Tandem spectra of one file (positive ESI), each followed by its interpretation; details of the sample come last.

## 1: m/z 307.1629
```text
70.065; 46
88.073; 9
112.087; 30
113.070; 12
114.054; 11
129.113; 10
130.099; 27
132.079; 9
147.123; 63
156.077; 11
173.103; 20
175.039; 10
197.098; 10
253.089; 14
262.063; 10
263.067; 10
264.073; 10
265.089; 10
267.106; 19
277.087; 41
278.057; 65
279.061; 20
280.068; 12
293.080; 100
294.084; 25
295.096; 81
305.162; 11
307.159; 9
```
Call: Likely metal adduct ion. (p = 0.56). RT 2.8 min.

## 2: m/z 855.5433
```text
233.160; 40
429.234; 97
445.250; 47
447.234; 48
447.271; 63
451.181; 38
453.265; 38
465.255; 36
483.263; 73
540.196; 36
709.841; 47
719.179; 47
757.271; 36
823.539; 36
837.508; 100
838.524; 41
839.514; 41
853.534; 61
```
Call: Best ion formula, uncertain: C48H80KO10+. Another ion of the same compound would help confirm this. RT 4.3 min.

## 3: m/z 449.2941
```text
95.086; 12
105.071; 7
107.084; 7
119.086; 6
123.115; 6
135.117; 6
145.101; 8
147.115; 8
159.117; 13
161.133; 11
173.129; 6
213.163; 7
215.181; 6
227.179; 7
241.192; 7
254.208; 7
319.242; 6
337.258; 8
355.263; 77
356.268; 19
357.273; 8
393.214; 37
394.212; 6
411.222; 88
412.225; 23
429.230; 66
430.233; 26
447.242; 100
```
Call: Best ion formula, uncertain: C24H42NaO6+. Another ion of the same compound would help confirm this. Some main peaks are unassigned, so the spectrum may be mixed. RT 4.6 min.

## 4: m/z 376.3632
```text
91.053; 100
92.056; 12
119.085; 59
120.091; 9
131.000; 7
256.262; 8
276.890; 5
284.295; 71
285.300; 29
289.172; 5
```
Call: Likely formula C25H46NO ([M]+, ion C25H46NO+). Likely class: Benzene and substituted derivatives. (p = 0.73). RT 5.8 min.
Peaks:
91.053 C7H7+
119.085 C9H11+
256.262 C16H34NO+
284.295 C18H38NO+ loss of C7H8
Ranked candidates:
C[N+](C)(CCCCCCCCCCCCCCCCO)Cc1ccccc1 as [M]+ (in silico) (14%)
benzyl-(2-hydroxyhexadecyl)-dimethylazanium, CCCCCCCCCCCCCCC(O)C[N+](C)(C)Cc1ccccc1 as [M]+ (6%)
N-benzyl-N-methylheptadecan-1-amine oxide, CCCCCCCCCCCCCCCCC[N+](C)([O-])Cc1ccccc1 as [M+H]+ (4%)
benzyl-(2-hydroxyethyl)-methyl-pentadecylazanium, CCCCCCCCCCCCCCC[N+](C)(CCO)Cc1ccccc1 as [M]+ (3%)
other (73%)

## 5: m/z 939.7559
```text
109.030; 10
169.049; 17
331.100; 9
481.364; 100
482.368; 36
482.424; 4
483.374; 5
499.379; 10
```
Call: Best ion formula, uncertain: C60H100NaO6+. (p = 0.60). RT 6.6 min.
Peaks:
109.030 C6H5O2+
169.049 C8H9O4+
499.379 C32H51O4+

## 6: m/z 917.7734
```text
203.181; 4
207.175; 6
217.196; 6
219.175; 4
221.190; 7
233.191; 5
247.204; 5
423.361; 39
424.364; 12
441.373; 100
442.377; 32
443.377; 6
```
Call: The ion is C60H101O6+. A better scan would help confirm this. (p = 0.93). RT 7.3 min.
Peaks:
207.175 C14H23O+
217.196 C16H25+
219.175 C15H23O+
221.190 C15H25O+
233.191 C16H25O+
247.204 C17H27O+
423.361 C30H47O+
441.373 C30H49O2+
Ranked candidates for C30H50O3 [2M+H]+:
soyasapogenol B, CC1(C)CC(O)C2(C)CCC3(C)C(=CCC4C5(C)CCC(O)C(C)(CO)C5CCC43C)C2C1 (30%)
Inonotsutriol A, CC(C)(O)C1CCC(C2CCC3(C)C4=C(CCC23C)C2(C)CCC(O)C(C)(C)C2CC4)C1O (3%)
other (67%)

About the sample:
Species: Homo sapiens
Mass spectrometer: maXis
Preparation in this study: Fecal extracts analysed by C18 reversed-phase UHPLC coupled to a high-resolution Q-Exactive mass spectrometer.
Study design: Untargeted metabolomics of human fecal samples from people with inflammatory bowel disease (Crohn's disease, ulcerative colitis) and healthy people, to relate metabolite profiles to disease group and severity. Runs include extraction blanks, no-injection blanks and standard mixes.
Clinical group: healthy
Material: feces
Project: IBD Severity Part 2 Human Samples
